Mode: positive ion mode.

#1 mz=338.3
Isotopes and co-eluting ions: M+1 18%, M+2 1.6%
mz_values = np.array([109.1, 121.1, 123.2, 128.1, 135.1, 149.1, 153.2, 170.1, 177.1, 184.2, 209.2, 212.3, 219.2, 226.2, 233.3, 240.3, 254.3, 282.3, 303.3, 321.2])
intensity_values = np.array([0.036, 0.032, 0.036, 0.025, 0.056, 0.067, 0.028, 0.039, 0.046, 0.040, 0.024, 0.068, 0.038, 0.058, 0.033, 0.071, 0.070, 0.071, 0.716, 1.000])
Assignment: Tentative composition C22H44NO+. This scan alone may not settle the call. RT = 41.1 min Collision energy 35.

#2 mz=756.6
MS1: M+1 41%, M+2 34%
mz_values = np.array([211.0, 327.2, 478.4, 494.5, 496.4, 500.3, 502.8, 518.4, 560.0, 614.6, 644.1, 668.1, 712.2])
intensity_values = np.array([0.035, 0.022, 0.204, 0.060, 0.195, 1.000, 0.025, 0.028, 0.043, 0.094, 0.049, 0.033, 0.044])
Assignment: Tentative composition C42H79NO8P+. This scan alone may not settle the call. Confidence 0.73. RT = 41.1 min Collision energy 35.

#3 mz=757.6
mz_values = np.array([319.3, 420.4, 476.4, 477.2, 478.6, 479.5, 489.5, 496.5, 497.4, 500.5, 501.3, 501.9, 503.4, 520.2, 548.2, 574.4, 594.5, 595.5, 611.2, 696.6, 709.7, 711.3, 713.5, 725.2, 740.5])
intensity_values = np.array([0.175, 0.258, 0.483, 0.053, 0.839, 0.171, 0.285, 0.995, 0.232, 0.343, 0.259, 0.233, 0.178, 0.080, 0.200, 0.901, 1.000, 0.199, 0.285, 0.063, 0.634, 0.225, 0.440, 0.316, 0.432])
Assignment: Tentative composition C42H79NO8P+. What was isolated is the M+1 isotope of that ion. RT = 41.1 min Collision energy 35.

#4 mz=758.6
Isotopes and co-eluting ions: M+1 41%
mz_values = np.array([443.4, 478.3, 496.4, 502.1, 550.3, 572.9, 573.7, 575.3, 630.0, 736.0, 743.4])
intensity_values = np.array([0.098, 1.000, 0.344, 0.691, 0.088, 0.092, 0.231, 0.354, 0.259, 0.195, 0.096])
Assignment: A weak lead: PC 34:2, C42H80NO8P, [M+H]+. RT = 41.1 min Collision energy 35.

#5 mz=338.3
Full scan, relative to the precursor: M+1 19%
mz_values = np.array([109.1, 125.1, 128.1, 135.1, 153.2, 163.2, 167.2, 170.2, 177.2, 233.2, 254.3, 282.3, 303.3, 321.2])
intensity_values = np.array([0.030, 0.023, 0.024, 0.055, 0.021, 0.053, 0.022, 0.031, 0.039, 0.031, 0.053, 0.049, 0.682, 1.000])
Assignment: Tentative composition C22H44NO+. This scan alone may not settle the call. RT = 41.1 min Collision energy 35.

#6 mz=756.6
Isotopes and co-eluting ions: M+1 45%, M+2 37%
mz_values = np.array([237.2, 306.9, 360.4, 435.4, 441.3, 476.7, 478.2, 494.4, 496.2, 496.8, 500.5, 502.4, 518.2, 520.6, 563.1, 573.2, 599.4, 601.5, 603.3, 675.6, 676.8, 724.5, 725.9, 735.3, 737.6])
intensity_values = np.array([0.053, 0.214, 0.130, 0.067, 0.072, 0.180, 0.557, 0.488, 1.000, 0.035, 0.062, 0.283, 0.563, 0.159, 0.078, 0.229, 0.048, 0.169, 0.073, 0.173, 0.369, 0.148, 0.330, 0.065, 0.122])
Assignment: Tentative composition C42H79NO8P+. This scan alone may not settle the call. RT = 41.1 min Collision energy 35.

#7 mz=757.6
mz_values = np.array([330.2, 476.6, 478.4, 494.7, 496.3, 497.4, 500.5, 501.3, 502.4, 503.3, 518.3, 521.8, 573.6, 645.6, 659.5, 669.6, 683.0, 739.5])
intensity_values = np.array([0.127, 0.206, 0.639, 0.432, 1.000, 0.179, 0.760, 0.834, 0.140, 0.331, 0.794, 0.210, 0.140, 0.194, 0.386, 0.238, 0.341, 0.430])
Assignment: Tentative composition C42H79NO8P+. What was isolated is the M+1 isotope of that ion. RT = 41.1 min Collision energy 35.

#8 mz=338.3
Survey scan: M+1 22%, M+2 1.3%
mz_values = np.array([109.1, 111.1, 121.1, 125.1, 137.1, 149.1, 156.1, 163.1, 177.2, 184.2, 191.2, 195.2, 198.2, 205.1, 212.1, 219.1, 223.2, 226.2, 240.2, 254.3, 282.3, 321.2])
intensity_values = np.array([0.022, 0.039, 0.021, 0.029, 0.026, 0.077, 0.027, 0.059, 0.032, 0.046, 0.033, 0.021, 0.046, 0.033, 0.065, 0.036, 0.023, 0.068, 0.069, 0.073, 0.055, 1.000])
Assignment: The ion is C22H44NO+. This scan alone may not settle the call. RT = 41.1 min Collision energy 35.

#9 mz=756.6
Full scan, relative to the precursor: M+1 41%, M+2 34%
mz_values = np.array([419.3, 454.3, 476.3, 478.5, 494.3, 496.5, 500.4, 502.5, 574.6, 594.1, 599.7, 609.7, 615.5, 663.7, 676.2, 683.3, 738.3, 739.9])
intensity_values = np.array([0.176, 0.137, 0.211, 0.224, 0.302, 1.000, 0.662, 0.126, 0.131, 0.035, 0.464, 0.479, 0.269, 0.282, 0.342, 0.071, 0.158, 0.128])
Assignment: Tentative composition C42H79NO8P+. This scan alone may not settle the call. Confidence 0.73. RT = 41.1 min Collision energy 35.

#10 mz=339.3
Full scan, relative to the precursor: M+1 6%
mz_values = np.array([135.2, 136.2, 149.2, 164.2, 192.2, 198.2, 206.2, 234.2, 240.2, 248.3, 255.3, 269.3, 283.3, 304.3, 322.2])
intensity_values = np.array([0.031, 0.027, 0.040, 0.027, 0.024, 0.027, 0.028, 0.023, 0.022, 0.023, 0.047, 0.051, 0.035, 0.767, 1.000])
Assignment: Tentative composition C22H44NO+. What was isolated is the M+1 isotope of that ion. RT = 41.1 min Collision energy 35.

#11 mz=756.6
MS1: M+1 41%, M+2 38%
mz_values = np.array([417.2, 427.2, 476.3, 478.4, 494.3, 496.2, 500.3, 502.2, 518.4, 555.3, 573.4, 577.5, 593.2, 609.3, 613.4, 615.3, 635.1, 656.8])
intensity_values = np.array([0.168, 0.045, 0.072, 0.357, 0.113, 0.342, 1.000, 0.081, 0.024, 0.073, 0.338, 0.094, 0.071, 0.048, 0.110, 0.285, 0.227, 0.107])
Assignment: Tentative composition C42H79NO8P+. This scan alone may not settle the call. Confidence 0.73. RT = 41.1 min Collision energy 35.

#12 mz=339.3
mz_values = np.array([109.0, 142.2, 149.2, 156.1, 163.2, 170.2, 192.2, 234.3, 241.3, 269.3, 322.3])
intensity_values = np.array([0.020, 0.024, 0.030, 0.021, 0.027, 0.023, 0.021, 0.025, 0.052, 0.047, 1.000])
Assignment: Tentative composition C22H44NO+. What was isolated is the M+1 isotope of that ion. RT = 41.1 min Collision energy 35.

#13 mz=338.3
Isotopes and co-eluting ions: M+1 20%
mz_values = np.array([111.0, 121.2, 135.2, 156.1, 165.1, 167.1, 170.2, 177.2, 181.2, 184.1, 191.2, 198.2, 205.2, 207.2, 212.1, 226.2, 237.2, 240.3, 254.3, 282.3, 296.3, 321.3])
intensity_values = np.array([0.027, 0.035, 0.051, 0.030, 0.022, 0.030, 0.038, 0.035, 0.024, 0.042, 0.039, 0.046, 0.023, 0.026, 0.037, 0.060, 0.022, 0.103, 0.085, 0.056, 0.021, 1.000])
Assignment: The ion is C22H44NO+. This scan alone may not settle the call. RT = 41.2 min Collision energy 35.

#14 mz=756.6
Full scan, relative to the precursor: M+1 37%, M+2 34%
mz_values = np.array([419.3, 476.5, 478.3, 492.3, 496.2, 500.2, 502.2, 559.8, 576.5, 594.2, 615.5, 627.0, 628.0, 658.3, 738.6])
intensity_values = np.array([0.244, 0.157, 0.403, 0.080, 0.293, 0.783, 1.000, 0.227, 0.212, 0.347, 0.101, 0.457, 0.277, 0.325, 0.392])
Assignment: Tentative composition C42H79NO8P+. This scan alone may not settle the call. RT = 41.2 min Collision energy 35.

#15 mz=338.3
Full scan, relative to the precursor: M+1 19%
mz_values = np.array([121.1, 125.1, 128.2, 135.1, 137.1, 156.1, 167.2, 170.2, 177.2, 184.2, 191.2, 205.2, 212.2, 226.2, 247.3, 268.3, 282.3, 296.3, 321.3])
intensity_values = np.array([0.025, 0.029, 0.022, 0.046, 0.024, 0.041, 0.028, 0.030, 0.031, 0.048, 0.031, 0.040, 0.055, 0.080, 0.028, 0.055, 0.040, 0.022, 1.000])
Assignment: The ion is C22H44NO+. This scan alone may not settle the call. RT = 41.2 min Collision energy 35.

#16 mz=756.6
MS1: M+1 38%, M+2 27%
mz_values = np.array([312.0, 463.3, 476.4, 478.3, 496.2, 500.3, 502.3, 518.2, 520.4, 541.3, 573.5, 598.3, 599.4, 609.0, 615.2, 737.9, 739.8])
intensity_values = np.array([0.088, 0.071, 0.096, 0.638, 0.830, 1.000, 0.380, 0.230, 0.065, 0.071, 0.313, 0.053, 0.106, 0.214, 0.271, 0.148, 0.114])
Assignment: Tentative composition C42H79NO8P+. This scan alone may not settle the call. RT = 41.2 min Collision energy 35.

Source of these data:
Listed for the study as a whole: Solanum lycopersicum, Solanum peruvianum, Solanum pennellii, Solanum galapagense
Mass spectrometer: LTQ-FT (Thermo Fisher Scientific)
Run details: cultivar: LA3858; tissue: fruit; organism: Solanum peruvianum
Dataset: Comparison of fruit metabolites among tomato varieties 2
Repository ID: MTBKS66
